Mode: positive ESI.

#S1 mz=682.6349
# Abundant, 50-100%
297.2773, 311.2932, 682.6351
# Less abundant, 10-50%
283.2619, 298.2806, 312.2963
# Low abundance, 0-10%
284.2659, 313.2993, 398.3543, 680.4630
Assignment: Tentative composition C42H84NO5+. (p = 0.64). Elutes at 510 s.
Annotated peaks: 283.2619 C18H35O2+ | 297.2773 C19H37O2+ | 311.2932 C20H39O2+ | 682.6351 C42H84NO5+ precursor
Chance of each structure for C42H83NO5 [M+H]+: CCCCCCCCCCCCCCCCCC(=O)OCCN(CCO)CCOC(=O)CCCCCCCCCCCCCCCCC 30% | something else 70%

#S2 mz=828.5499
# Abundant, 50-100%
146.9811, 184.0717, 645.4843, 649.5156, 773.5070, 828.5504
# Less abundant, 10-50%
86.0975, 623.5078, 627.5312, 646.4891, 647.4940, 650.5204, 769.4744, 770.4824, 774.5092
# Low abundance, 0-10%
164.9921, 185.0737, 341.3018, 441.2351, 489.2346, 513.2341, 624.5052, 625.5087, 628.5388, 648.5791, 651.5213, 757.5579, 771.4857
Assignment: Tentative composition C46H80NNaO8P+. (p = 0.53). Elutes at 520 s.
Annotated peaks: 86.0975 C5H12N+ | 146.9811 C2H5NaO4P+ | 164.9921 C2H7NaO5P+ | 769.4744 C43H71NaO8P+ (C3H9N lost) | 770.4824 C43H72NaO8P+• | 828.5504 C46H80NNaO8P+ precursor

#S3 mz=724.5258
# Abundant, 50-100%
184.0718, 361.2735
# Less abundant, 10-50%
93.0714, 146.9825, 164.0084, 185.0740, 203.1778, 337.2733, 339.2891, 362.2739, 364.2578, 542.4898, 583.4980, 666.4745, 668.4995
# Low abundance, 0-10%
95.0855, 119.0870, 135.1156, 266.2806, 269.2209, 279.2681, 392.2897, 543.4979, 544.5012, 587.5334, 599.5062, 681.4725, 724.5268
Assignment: Likely the lipid PE O-36:5 (C41H74NO7P, [M+H]+). (p = 0.89). Elutes at 524 s.
Annotated peaks: 95.0855 C7H11+ | 184.0718 C9H12O4+• | 279.2681 C19H35O+ | 337.2733 C21H37O3+ | 339.2891 C21H39O3+ | 361.2735 C23H37O3+ | 599.5062 C39H67O4+ (C2H8NO3P lost) | 668.4995 C38H71NO6P+ (C3H4O lost) | 724.5268 C41H75NO7P+ precursor

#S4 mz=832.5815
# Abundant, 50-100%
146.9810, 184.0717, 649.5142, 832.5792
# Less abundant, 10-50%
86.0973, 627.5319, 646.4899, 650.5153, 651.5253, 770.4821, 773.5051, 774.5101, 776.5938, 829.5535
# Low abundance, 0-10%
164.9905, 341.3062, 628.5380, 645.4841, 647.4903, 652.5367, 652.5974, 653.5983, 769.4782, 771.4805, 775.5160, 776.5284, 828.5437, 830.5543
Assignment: Tentative composition C46H84NNaO8P+. Class: Glycerophospholipids. (p = 0.61). Elutes at 530 s.
Annotated peaks: 86.0973 C5H12N+ | 146.9810 C2H5NaO4P+ | 341.3062 C21H41O3+ | 652.5367 C37H76NNaO4P+ (C9H8O4 lost) | 773.5051 C43H75NaO8P+ (C3H9N lost) | 832.5792 C46H84NNaO8P+ precursor

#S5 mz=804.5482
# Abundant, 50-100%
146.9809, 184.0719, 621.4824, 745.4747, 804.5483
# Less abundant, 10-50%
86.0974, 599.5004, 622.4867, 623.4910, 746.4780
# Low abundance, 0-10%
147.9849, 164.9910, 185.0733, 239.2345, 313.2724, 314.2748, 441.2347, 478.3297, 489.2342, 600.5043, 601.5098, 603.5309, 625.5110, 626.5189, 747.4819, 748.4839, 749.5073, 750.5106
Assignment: A weak lead: PC 36:4, C44H80NO8P, [M+Na]+. (p = 0.60). Elutes at 535 s.
Annotated peaks: 86.0974 C5H12N+ | 146.9809 C2H5NaO4P+ | 313.2724 C19H37O3+ | 745.4747 C41H71NaO8P+ (C3H9N lost) | 804.5483 C44H80NNaO8P+ precursor

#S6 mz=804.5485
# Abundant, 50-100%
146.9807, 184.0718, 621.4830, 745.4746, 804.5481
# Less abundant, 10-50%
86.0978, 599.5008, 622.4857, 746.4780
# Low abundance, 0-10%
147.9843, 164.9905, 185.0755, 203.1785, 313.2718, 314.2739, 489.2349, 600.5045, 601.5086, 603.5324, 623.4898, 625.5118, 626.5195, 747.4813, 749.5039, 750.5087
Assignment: A weak lead: PC 36:4, C44H80NO8P, [M+Na]+. (p = 0.60). Elutes at 537 s.
Annotated peaks: 146.9807 C2H5NaO4P+ | 313.2718 C19H37O3+ | 745.4746 C41H71NaO8P+ (C3H9N lost) | 804.5481 C44H80NNaO8P+ precursor

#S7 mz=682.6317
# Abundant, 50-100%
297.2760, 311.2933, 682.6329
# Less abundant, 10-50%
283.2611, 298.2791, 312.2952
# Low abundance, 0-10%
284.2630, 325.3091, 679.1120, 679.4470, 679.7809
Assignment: The ion is C42H84NO5+. This scan alone may not settle the call. Elutes at 542 s.

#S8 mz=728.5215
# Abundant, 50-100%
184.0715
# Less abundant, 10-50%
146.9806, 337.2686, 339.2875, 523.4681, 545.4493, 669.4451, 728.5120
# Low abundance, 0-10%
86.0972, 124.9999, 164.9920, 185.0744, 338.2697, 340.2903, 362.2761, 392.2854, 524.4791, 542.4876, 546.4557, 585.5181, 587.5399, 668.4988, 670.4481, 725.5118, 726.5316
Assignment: Tentative composition C38H76NNaO8P+. Class: Glycerophospholipids. (p = 0.75). Elutes at 543 s.
Annotated peaks: 86.0972 C5H12N+ | 523.4681 C31H64NaO4+ | 669.4451 C35H67NaO8P+ (C3H9N lost) | 728.5120 C38H76NNaO8P+ precursor

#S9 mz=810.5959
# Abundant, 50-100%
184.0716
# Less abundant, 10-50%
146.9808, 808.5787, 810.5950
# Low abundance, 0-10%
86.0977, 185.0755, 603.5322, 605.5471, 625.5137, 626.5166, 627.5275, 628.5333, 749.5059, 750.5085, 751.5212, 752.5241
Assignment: The ion is C46H85NO8P+. This scan alone may not settle the call. Elutes at 543 s.

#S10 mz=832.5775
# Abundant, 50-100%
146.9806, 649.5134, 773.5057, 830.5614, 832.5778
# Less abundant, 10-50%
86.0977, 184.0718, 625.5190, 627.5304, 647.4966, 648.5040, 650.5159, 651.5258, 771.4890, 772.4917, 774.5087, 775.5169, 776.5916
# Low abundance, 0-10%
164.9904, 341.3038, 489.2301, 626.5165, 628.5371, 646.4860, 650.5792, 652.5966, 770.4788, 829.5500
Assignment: Tentative composition C46H82NNaO8P+. The selected precursor is its M+2 isotope peak. (p = 0.52). Elutes at 544 s.

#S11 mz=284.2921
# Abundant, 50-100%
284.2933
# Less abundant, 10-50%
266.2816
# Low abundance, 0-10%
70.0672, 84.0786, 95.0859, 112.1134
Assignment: Tentative composition C18H38NO+. Elutes at 551 s.

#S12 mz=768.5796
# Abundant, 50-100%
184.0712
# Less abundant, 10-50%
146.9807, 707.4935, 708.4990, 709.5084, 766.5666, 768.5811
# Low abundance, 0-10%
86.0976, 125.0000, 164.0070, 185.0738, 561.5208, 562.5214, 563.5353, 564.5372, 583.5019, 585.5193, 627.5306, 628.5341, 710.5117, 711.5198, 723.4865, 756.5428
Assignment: Losses from the precursor: C3H9N to 709.5084. Fragments with one fitting formula: 86.0976 C5H12N+. Elutes at 554 s.

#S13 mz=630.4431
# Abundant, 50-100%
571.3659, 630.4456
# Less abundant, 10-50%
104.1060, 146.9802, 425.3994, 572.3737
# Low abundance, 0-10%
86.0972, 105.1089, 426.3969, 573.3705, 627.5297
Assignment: The ion is C32H66NNaO7P+. This scan alone may not settle the call. Elutes at 555 s.

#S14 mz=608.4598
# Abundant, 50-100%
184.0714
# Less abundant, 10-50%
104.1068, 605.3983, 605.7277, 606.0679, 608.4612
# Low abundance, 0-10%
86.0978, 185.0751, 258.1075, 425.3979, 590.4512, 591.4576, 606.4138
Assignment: The ion is C32H67NO7P+. This scan alone may not settle the call. Elutes at 557 s.

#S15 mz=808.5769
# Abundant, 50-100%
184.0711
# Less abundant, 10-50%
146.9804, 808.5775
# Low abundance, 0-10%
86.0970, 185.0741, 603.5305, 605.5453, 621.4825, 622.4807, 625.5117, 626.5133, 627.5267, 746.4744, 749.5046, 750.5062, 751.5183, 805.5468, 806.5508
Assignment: Tentative composition C46H81NO8P+. The selected precursor is its M+2 isotope peak. Elutes at 558 s.

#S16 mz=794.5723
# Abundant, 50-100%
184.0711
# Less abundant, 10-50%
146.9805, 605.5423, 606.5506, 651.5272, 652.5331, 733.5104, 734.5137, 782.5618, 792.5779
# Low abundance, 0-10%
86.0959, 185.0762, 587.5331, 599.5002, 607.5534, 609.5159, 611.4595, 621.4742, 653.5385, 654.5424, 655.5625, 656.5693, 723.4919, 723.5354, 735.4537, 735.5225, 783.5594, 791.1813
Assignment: Tentative composition C45H81NO8P+. This scan alone may not settle the call. Elutes at 558 s.

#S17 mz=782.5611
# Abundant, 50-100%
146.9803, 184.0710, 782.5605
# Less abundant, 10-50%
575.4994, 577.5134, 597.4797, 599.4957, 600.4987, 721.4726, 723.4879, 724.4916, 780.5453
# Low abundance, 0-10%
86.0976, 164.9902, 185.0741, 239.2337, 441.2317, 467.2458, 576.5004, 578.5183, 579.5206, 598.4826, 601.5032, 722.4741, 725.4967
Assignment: Losses from the precursor: C3H9N to 723.4879. Fragments with one fitting formula: 86.0976 C5H12N+. Elutes at 564 s.

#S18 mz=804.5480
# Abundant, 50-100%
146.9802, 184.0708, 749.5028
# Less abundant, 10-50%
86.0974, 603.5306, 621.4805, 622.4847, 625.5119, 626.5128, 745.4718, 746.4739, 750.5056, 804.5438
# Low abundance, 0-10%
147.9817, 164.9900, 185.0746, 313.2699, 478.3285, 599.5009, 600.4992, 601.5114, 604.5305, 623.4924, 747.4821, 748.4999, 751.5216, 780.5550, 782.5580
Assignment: Tentative composition C44H80NNaO8P+. Class: Glycerophospholipids. (p = 0.51). Elutes at 568 s.
Annotated peaks: 86.0974 C5H12N+ | 804.5438 C44H80NNaO8P+ precursor

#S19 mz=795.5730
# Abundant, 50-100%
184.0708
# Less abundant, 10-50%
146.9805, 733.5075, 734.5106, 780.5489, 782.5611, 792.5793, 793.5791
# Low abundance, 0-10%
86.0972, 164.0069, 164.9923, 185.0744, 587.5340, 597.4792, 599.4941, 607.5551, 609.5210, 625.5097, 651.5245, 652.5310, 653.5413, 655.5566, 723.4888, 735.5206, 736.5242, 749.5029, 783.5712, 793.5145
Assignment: Tentative composition C45H81NO8P+. The selected precursor is its M+1 isotope peak. Elutes at 569 s.

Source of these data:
Organism or sample type: Mus musculus
MS platform: impact
Preparation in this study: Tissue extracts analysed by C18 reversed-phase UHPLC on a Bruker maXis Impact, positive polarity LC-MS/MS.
Sample: method: C18 RP-UHPLC positive maXis Impact; material: vagina
